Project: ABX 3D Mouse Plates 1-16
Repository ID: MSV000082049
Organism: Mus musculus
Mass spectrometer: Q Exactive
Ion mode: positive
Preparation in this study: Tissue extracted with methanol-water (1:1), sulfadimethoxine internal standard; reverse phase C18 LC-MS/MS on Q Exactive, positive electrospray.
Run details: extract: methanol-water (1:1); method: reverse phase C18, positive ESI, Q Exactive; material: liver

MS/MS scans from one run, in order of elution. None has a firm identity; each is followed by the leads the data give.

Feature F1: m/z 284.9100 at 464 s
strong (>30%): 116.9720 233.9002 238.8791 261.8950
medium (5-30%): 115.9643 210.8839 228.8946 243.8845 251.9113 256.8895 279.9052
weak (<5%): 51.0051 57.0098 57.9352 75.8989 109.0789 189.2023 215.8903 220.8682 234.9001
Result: Likely inorganic or metal-containing ion. Confidence 0.80.

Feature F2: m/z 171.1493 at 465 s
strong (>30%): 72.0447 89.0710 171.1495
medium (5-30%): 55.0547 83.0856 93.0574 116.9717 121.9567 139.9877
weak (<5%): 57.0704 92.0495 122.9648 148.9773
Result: [M+H]+ of C9H18N2O; best candidate, uncertain: 3-Cyclohexyl-1,1-dimethylurea, CN(C)C(=O)NC1CCCCC1. Confidence 0.58.
Peaks:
- 171.1495 C9H19N2O+ (precursor)
- 89.0710 C3H9N2O+ loss of C6H10
- 83.0856 C6H11+ loss of C3H8N2O
- 72.0447 C3H6NO+ loss of C6H13N
- 55.0547 C4H7+
Chance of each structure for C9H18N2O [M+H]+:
- 3-Cyclohexyl-1,1-dimethylurea, CN(C)C(=O)NC1CCCCC1, p=0.58
- not listed, p=0.42

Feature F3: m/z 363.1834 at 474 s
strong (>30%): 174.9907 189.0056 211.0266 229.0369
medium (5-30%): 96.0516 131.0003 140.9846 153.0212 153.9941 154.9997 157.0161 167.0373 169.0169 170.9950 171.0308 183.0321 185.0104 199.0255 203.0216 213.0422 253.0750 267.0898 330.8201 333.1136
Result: Likely metal adduct ion. Confidence 0.92.

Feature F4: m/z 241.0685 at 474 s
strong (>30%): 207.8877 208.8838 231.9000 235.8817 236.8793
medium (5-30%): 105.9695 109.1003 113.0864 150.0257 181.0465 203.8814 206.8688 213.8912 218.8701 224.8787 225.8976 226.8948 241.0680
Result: Likely inorganic or metal-containing ion. Confidence 0.80.

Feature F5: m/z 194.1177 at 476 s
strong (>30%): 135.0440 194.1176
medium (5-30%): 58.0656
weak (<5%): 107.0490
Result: [M]+ of C11H16NO2; best candidate, uncertain: (4-carboxyphenyl)methyl-trimethylazanium, C[N+](C)(C)Cc1ccc(C(=O)O)cc1. Confidence 0.58.
Peaks:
- 194.1176 C11H16NO2+ (precursor)
- 135.0440 C8H7O2+ loss of C3H9N
- 107.0490 C7H7O+ loss of C4H9NO
- 58.0656 C3H8N+
Chance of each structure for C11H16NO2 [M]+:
- (4-carboxyphenyl)methyl-trimethylazanium, C[N+](C)(C)Cc1ccc(C(=O)O)cc1, p=0.58
- (3-carboxyphenyl)methyl-trimethylazanium, C[N+](C)(C)Cc1cccc(C(=O)O)c1, p=0.06
- not listed, p=0.36

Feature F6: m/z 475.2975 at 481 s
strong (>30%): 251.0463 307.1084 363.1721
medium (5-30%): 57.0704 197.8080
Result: [M+H]+ of C28H43O4P; best candidate, uncertain: bis(2,4-ditert-butylphenyl) hydrogen phosphate, CC(C)(C)c1ccc(OP(=O)(O)Oc2ccc(C(C)(C)C)cc2C(C)(C)C)c(C(C)(C)C)c1. Likely class: Organic phosphoric acids and derivatives. Confidence 0.58.
Peaks:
- 363.1721 C20H28O4P+
- 307.1084 C16H20O4P+
- 251.0463 C12H12O4P+
- 57.0704 C4H9+
Chance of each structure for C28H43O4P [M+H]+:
- bis(2,4-ditert-butylphenyl) hydrogen phosphate, CC(C)(C)c1ccc(OP(=O)(O)Oc2ccc(C(C)(C)C)cc2C(C)(C)C)c(C(C)(C)C)c1, p=0.58
- not listed, p=0.42

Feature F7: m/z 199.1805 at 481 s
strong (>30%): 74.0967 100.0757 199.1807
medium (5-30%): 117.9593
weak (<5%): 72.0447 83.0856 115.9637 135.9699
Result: C11H23N2O+; most likely C11H22N2O as [M+H]+. No structure assigned. Likely class: Organic carbonic acids and derivatives. Confidence 0.75.
Peaks:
- 199.1807 C11H23N2O+ (precursor)
- 100.0757 C5H10NO+ loss of C6H13N
- 83.0856 C6H11+
- 74.0967 C4H12N+
Chance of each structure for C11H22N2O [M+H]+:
- 3-cyclohexyl-1,1-diethylurea, CCN(CC)C(=O)NC1CCCCC1, p=0.49
- not listed, p=0.51

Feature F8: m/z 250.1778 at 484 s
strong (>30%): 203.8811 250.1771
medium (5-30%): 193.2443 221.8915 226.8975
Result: Ion formula C13H25NNaO2+; adduct and structure open. Another ion of the same compound would help confirm this.

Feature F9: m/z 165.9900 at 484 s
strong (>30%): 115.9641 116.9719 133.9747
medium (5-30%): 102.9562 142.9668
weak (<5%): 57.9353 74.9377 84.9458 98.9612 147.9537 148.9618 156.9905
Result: Likely inorganic or metal-containing ion. Confidence 0.80.

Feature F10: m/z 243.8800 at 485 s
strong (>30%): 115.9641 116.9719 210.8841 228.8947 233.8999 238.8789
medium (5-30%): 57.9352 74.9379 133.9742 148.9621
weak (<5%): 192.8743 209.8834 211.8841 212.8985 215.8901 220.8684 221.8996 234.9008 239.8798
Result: Likely inorganic or metal-containing ion. Confidence 0.80.

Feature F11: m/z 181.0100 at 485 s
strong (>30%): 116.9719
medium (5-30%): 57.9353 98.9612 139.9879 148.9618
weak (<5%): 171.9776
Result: Likely inorganic or metal-containing ion. Confidence 0.80.

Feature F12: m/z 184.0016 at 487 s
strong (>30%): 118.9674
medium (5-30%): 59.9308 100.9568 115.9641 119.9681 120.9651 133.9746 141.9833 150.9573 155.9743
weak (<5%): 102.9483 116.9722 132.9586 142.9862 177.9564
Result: Likely inorganic or metal-containing ion. Confidence 0.80.

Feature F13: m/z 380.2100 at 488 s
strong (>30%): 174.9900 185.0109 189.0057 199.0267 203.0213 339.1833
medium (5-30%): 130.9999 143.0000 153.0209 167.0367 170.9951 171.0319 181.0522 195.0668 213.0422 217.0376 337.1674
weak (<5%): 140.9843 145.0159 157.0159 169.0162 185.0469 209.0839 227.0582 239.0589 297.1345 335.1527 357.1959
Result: Likely metal adduct ion. Confidence 0.87.

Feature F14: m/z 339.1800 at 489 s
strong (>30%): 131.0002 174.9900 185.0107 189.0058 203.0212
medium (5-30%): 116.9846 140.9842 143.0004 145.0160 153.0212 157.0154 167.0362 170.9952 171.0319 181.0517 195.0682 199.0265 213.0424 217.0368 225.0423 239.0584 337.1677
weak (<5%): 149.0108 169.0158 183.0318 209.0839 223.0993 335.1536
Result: Likely metal adduct ion. Confidence 0.66.

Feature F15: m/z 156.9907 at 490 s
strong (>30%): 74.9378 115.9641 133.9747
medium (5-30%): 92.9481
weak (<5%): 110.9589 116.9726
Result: Likely inorganic or metal-containing ion. Confidence 0.80.

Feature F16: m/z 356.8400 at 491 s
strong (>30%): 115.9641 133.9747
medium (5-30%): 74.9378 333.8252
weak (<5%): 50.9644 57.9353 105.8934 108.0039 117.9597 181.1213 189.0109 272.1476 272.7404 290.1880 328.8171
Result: Likely inorganic or metal-containing ion. Confidence 0.80.

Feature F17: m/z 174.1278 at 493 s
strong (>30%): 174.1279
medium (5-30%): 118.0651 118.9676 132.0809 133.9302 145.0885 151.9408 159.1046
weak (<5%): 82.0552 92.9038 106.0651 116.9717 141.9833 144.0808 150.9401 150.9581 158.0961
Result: [M+H]+ of C12H15N, probably 2,2,4-Trimethyl-1,2-dihydroquinoline, CC1=CC(C)(C)Nc2ccccc21. Likely class: Quinolines and derivatives. Confidence 0.80.
Peaks:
- 174.1279 C12H16N+ (precursor)
- 159.1046 C11H13N+•
- 158.0961 C11H12N+ loss of CH4
- 145.0885 C10H11N+•
- 144.0808 C10H10N+ loss of C2H6
- 132.0809 C9H10N+ loss of C3H6
- 118.0651 C8H8N+ loss of C4H8
- 106.0651 C7H8N+ loss of C5H8
Chance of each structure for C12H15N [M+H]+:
- 2,2,4-Trimethyl-1,2-dihydroquinoline, CC1=CC(C)(C)Nc2ccccc21, p=0.80
- not listed, p=0.20

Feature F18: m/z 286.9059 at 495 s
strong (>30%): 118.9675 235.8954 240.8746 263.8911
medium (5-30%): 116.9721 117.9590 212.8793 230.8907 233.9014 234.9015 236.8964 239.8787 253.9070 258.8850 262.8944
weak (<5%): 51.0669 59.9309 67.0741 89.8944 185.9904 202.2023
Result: Likely inorganic or metal-containing ion. Confidence 0.80.

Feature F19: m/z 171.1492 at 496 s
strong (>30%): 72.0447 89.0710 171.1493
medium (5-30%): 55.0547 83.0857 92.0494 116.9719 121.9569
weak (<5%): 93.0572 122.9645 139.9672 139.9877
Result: [M+H]+ of C9H18N2O; best candidate, uncertain: 3-Cyclohexyl-1,1-dimethylurea, CN(C)C(=O)NC1CCCCC1. Confidence 0.58.
Peaks:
- 171.1493 C9H19N2O+ (precursor)
- 92.0494 C6H6N+ loss of C3H13NO
- 89.0710 C3H9N2O+ loss of C6H10
- 83.0857 C6H11+ loss of C3H8N2O
- 72.0447 C3H6NO+ loss of C6H13N
- 55.0547 C4H7+
Chance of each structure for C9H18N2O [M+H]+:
- 3-Cyclohexyl-1,1-dimethylurea, CN(C)C(=O)NC1CCCCC1, p=0.58
- not listed, p=0.42
